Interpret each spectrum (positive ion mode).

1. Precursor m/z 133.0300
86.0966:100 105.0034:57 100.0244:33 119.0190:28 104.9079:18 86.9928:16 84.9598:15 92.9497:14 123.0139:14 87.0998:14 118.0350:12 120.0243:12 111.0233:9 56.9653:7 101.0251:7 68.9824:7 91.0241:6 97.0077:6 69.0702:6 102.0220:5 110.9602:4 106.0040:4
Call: Unknown. RT 20 s.

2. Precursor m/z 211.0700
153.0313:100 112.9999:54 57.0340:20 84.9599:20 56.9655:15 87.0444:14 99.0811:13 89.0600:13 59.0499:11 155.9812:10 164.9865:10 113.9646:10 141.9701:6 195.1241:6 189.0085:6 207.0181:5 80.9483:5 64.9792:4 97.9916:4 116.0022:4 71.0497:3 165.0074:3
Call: By mass alone: 89.0600 C4H9O2+, 87.0444 C4H7O2+, 59.0499 C3H7O+, 57.0340 C3H5O+. RT 32 s.

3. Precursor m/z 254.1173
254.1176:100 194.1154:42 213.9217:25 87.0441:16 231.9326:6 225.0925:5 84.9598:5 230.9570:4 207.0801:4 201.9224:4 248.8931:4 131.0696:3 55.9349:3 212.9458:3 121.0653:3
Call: By mass alone: 121.0653 C8H9O+, 87.0441 C4H7O2+. RT 79 s.

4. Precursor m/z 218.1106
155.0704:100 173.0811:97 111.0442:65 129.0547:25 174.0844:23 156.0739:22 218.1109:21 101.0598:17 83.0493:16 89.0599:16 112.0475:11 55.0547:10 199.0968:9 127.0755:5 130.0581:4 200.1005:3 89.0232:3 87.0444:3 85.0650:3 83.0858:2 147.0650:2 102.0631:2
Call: Tentatively Lactone G (AA-DEG), O=C1CCCCC(=O)OCCOCCO1 (C10H16O5, [M+H]+). What was isolated is the M+1 isotope of that ion. RT 125 s.

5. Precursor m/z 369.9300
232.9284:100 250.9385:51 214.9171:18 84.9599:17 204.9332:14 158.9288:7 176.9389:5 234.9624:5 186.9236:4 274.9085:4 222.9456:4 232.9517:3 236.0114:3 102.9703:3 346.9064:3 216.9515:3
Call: Likely inorganic or metal-containing ion. RT 24 s.

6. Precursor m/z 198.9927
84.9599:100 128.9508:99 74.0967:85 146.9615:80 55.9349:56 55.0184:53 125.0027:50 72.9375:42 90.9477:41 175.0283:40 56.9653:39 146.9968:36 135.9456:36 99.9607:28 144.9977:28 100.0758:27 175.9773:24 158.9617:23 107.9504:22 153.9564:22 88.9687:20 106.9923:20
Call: Likely inorganic or metal-containing ion. RT 28 s.

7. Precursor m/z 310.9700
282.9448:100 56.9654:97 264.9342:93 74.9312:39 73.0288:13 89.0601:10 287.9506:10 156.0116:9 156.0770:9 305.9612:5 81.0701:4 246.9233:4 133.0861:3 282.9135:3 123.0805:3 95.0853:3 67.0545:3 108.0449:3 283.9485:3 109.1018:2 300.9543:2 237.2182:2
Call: By mass alone: 89.0601 C4H9O2+, 73.0288 C3H5O2+. RT 183 s.

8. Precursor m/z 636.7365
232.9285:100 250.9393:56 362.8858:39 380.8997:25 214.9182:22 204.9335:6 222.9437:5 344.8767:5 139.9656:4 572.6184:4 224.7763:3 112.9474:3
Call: Likely inorganic or metal-containing ion. RT 506 s.

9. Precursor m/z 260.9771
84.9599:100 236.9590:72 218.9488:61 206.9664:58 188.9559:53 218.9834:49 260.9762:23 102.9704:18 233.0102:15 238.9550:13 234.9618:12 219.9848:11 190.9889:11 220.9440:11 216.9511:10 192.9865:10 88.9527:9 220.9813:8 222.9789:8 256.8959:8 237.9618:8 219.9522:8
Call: Likely inorganic or metal-containing ion. RT 19 s.

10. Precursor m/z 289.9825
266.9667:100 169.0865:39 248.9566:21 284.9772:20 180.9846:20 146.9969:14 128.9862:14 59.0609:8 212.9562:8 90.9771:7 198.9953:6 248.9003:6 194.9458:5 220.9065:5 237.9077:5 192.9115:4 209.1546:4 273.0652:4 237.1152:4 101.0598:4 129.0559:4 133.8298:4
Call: Likely inorganic or metal-containing ion. RT 121 s.

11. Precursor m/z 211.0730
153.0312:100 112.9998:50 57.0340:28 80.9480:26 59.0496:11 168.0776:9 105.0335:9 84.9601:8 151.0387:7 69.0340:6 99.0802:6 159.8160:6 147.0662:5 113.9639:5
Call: Tentative formulas, best first: C7H16O5P+ (62% of fragment height); C12H12NaO2+ (62% of fragment height). Top candidate: [M+H]+ of C7H15O5P. If C7H16O5P+: fragment formulas: 153.0312 C4H10O4P+, 112.9998 CH6O4P+, 105.0335 C7H5O+, 99.0802 C6H11O+, 69.0340 C4H5O+, 59.0496 C3H7O+, 57.0340 C3H5O+. RT 80 s.

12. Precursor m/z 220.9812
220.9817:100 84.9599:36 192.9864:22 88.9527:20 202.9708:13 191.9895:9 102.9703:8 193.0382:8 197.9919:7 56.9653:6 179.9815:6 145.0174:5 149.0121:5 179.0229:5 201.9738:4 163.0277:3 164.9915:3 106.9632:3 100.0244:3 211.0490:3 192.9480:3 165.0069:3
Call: Losses from the precursor: H2O to 202.9708, CO to 192.9864. RT 19 s.

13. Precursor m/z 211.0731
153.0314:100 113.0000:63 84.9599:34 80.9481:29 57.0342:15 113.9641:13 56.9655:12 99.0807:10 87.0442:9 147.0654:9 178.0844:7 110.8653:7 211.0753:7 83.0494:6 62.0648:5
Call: By mass alone: 99.0807 C6H11O+, 87.0442 C4H7O2+, 83.0494 C5H7O+, 57.0342 C3H5O+. RT 42 s.

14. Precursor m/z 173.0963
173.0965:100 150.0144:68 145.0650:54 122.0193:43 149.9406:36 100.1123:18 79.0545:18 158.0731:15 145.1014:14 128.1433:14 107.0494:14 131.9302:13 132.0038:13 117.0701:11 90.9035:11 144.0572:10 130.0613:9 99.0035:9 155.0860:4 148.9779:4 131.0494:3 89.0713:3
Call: Composition C12H13O+; not identified further. RT 228 s.

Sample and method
Source given for the study: environmental samples
MS platform: Q Exactive
Study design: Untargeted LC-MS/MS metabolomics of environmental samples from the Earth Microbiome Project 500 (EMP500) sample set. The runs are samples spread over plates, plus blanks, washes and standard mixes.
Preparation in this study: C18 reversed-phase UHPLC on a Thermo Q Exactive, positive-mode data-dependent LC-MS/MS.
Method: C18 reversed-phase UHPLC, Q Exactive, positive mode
Study: EMP 500 Metabolomics
